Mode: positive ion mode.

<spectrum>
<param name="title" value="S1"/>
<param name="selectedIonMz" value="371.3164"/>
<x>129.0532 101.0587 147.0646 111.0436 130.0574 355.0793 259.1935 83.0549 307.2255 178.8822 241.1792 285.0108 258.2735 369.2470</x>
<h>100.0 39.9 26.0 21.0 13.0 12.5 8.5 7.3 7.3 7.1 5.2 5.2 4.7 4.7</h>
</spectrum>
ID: Ion formula C22H43O4+; adduct and structure open. A better scan would help confirm this. RT 499 s.

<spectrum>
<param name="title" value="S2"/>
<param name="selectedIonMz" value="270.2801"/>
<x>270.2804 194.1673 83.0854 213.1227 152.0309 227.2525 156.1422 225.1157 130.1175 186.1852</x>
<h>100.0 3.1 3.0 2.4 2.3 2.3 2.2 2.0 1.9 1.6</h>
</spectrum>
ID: Ion formula C17H36NO+; adduct and structure open. A better scan would help confirm this. RT 486 s.

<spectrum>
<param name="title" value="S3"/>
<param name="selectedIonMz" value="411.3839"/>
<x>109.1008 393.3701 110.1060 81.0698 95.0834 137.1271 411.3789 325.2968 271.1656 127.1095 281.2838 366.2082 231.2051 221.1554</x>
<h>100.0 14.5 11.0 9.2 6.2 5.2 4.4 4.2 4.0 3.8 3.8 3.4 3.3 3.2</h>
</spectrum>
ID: Ion formula C26H51O3+; adduct and structure open. A better scan would help confirm this. RT 501 s.
Annotated peaks: m/z 81.0698 C6H9+; m/z 109.1008 C8H13+; m/z 393.3701 C26H49O2+ (loss of H2O); m/z 411.3789 C26H51O3+ (precursor)
Candidates for C26H50O3 [M+H]+, with the chance of each: 4-(oxolan-2-yl)butan-2-yl octadecanoate, CCCCCCCCCCCCCCCCCC(=O)OC(C)CCC1CCCO1 0.12; other 0.88

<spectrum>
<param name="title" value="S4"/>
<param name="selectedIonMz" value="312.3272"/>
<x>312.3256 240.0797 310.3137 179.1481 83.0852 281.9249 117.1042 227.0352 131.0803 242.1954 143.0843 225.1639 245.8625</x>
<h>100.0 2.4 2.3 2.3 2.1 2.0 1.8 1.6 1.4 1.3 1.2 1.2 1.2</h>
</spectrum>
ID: Tentative composition C20H42NO+. A better scan would help confirm this. RT 496 s.

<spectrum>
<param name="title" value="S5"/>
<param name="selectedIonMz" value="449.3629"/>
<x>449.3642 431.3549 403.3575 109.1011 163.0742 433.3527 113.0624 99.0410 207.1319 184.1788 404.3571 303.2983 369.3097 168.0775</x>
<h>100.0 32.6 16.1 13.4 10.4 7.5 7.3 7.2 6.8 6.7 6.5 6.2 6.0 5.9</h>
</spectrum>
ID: Ion formula C28H49O4+; adduct and structure open. RT 501 s.

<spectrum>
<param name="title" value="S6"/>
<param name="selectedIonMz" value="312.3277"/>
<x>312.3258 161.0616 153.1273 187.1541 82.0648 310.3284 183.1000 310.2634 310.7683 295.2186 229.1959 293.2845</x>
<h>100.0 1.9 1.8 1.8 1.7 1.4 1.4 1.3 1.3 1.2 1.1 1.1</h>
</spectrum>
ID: Tentative composition C20H42NO+. A better scan would help confirm this. RT 495 s.

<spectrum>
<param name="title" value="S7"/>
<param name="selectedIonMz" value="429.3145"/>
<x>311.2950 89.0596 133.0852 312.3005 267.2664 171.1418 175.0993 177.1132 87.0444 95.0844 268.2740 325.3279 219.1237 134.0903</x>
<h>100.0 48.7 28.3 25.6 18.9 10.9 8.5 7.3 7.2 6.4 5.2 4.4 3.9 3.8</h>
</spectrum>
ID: By mass alone: 89.0596 C4H9O2+, 87.0444 C4H7O2+. Commonly read as 89.0596 (polyethylene glycol unit), though other structures fit. RT 477 s.

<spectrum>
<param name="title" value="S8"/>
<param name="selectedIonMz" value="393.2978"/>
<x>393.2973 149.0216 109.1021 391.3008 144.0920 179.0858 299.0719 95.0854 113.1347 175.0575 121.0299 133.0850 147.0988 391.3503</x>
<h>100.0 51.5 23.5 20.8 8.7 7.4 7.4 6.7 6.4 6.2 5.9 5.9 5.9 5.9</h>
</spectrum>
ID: Tentative composition C22H42NaO4+. A better scan would help confirm this. RT 500 s.

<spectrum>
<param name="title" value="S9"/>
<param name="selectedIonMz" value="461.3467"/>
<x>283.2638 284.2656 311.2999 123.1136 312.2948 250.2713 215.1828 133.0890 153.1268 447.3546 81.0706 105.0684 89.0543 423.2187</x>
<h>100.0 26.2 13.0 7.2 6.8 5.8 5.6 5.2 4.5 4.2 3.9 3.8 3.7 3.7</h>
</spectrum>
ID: Tentative composition C25H49O7+. A better scan would help confirm this. RT 478 s.
Annotated peaks: m/z 153.1268 C10H17O+; m/z 283.2638 C18H35O2+

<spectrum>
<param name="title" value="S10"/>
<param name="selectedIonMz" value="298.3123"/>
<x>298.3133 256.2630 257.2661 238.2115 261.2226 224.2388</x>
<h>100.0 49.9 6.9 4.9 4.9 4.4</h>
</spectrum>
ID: Formula candidates: C19H40NO+ (score 0.12, explains 44%). RT 476 s.

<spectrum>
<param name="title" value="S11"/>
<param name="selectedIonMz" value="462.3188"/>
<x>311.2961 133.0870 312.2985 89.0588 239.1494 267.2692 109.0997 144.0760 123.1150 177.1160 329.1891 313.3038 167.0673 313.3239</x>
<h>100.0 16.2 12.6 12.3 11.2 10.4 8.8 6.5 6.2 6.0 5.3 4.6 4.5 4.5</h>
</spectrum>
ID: Tentative composition C27H44NO5+. A better scan would help confirm this. RT 475 s.

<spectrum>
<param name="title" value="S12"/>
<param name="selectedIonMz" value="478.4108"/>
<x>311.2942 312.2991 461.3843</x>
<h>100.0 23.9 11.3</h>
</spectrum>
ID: Ion formula C26H56NO6+; adduct and structure open. Much of the strong signal is not assigned to this ion. RT 489 s.

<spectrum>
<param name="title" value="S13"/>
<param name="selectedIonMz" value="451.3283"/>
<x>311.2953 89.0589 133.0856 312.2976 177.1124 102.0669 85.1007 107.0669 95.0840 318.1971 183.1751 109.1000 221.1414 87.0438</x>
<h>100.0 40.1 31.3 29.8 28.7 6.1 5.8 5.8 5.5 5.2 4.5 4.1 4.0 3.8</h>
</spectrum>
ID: Formula candidates: C23H47O8+ (score 0.13, explains 64%). By mass alone: 89.0589 C4H9O2+, 85.1007 C6H13+. Commonly read as 89.0589 (polyethylene glycol unit), though other structures fit. RT 476 s.

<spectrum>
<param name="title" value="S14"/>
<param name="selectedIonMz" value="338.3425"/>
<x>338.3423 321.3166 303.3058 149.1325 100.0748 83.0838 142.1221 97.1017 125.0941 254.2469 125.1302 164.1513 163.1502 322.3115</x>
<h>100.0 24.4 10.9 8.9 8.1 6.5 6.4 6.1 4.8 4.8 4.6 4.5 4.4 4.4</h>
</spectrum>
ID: Probably FA 22:1 amide, C22H43NO, as [M+H]+. RT 500 s.

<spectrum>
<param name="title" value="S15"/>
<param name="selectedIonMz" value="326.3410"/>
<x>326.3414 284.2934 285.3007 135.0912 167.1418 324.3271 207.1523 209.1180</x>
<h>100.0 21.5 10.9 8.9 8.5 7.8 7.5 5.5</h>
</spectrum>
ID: Tentative composition C21H44NO+. RT 498 s.
Annotated peaks: m/z 167.1418 C11H19O+; m/z 284.2934 C18H38NO+ (loss of C3H6); m/z 326.3414 C21H44NO+ (precursor)
Candidates for C21H43NO [M+H]+, with the chance of each: N-propan-2-yloctadecanamide, CCCCCCCCCCCCCCCCCC(=O)NC(C)C 0.20; 16-methyl-N-propan-2-ylheptadecanamide, CC(C)CCCCCCCCCCCCCCC(=O)NC(C)C 0.07; N-propyloctadecanamide, CCCCCCCCCCCCCCCCCC(=O)NCCC 0.03; other 0.70

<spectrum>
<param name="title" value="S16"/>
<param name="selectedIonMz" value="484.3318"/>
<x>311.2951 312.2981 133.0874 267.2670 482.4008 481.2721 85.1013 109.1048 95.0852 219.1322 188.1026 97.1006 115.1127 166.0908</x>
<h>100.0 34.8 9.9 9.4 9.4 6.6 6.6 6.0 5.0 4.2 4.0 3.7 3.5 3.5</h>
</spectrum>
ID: By mass alone: 95.0852 C7H11+, 85.1013 C6H13+. RT 473 s.

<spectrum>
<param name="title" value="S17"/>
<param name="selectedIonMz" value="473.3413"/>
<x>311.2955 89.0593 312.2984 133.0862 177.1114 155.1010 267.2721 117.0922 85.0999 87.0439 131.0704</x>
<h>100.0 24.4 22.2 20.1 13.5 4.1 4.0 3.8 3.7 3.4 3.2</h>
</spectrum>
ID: By mass alone: 89.0593 C4H9O2+. Commonly read as 89.0593 (polyethylene glycol unit), though other structures fit. RT 476 s.

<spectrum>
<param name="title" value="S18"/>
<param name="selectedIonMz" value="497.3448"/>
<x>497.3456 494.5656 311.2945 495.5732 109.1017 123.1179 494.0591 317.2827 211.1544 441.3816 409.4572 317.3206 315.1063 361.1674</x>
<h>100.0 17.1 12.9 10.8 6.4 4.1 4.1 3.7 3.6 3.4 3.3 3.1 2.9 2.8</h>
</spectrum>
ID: Tentative composition C28H49O7+. A better scan would help confirm this. RT 483 s.

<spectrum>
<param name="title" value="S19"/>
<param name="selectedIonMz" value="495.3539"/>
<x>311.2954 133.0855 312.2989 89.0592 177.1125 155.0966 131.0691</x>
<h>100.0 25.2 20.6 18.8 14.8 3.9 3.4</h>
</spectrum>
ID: Tentative composition C24H52N2O6P+. A better scan would help confirm this. RT 473 s.
Annotated peaks: m/z 311.2954 C20H39O2+

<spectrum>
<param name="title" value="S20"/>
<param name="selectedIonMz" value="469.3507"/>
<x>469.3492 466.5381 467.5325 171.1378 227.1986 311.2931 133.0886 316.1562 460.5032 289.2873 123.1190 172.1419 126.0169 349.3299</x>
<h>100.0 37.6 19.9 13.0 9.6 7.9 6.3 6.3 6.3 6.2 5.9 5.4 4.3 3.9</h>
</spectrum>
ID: Tentative composition C27H49O6+. A better scan would help confirm this. RT 472 s.

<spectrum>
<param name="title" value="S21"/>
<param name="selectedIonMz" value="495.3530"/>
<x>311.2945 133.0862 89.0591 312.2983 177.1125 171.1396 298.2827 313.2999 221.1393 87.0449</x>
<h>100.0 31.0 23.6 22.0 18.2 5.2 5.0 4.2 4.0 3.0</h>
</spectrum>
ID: Tentative composition C24H52N2O6P+. A better scan would help confirm this. RT 472 s.
Annotated peaks: m/z 311.2945 C20H39O2+

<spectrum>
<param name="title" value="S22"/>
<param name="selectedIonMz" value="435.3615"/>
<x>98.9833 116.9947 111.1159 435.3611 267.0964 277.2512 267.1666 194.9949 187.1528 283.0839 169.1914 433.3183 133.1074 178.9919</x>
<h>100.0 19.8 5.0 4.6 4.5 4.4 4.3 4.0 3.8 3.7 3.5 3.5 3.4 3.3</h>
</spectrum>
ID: [M+H]+ of C24H51O4P; best candidate, uncertain: Tris(2-ethylhexyl)phosphate, CCCCC(CC)COP(=O)(OCC(CC)CCCC)OCC(CC)CCCC. Class: Organic phosphoric acids and derivatives. RT 495 s.
Annotated peaks: m/z 98.9833 H4O4P+; m/z 111.1159 C8H15+; m/z 435.3611 C24H52O4P+ (precursor)
Candidates for C24H51O4P [M+H]+, with the chance of each: Tris(2-ethylhexyl)phosphate, CCCCC(CC)COP(=O)(OCC(CC)CCCC)OCC(CC)CCCC 0.65; dodecyl dihexyl phosphate, CCCCCCCCCCCCOP(=O)(OCCCCCC)OCCCCCC 0.05; other 0.30

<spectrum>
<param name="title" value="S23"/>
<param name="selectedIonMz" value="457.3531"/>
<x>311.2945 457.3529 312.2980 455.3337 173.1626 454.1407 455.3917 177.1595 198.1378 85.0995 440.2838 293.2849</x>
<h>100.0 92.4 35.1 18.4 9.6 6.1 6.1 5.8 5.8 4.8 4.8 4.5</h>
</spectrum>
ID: Tentative composition C26H49O6+. RT 484 s.
Annotated peaks: m/z 293.2849 C20H37O+; m/z 311.2945 C20H39O2+; m/z 457.3529 C26H49O6+ (precursor)
Candidates for C26H48O6 [M+H]+, with the chance of each: 6-(2-octadecanoyloxyethoxy)-6-oxohexanoic acid, CCCCCCCCCCCCCCCCCC(=O)OCCOC(=O)CCCCC(=O)O 0.46; other 0.54

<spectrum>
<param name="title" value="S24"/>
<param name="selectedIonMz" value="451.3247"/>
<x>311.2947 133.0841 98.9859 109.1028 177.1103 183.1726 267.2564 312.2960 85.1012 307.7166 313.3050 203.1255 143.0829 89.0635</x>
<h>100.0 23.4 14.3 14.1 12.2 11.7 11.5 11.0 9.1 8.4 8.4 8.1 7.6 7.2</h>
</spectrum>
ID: By mass alone: 85.1012 C6H13+. RT 478 s.

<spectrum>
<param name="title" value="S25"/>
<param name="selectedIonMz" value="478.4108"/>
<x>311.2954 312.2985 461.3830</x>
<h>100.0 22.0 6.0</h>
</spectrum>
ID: Ion formula C26H56NO6+; adduct and structure open. Much of the strong signal is not assigned to this ion. RT 491 s.

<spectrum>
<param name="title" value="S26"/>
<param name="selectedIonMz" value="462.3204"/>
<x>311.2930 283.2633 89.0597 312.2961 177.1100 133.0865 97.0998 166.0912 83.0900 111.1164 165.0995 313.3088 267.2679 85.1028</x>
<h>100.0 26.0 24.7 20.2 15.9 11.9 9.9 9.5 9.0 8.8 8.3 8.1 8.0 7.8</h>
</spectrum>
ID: Tentative composition C27H44NO5+. A better scan would help confirm this. RT 476 s.
Annotated peaks: m/z 111.1164 C8H15+; m/z 267.2679 C18H35O+; m/z 283.2633 C18H35O2+; m/z 311.2930 C20H39O2+
Candidates for C27H40O5 [M+NH4]+, with the chance of each: CC1CCC2(OC1)OC1CC3C4CCC5CC(O)CCC5(C)C4C(=O)C(=O)C3(C)C1C2C 0.10; CC1COC2(OC3CC4C5CCC6CC(O)CCC6(C)C5CC(=O)C4(C)C3C2C)C(=O)C1 0.07; Nummularogenin, CC1CCC2(OC1)OC1CC3C4CCC5CC(O)C(=O)CC5(C)C4CC(=O)C3(C)C1C2C 0.06; other 0.77

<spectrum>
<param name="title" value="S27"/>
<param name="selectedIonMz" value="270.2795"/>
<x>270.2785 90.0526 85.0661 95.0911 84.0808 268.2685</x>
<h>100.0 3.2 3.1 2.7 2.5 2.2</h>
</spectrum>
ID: C17H36NO+; most likely C17H35NO as [M+H]+. No structure assigned. RT 488 s.

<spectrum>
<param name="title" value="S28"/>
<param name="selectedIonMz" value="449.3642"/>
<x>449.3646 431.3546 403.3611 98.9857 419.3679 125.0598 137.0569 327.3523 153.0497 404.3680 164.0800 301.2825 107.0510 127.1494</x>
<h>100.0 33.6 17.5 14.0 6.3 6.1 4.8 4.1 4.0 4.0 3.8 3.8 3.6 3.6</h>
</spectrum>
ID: Ion formula C28H49O4+; adduct and structure open. A better scan would help confirm this. RT 499 s.

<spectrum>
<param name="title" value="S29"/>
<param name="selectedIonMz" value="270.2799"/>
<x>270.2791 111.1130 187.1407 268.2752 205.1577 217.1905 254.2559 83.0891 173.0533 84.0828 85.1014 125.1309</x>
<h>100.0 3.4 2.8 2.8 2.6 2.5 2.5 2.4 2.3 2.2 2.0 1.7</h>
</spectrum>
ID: Ion formula C17H36NO+; adduct and structure open. A better scan would help confirm this. RT 492 s.

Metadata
Sample origin: Homo sapiens
Acquired on: maXis
Study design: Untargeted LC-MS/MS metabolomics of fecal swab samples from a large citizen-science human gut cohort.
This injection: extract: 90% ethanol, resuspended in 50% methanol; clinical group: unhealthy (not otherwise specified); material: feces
Study: AmericanGut3K dataset
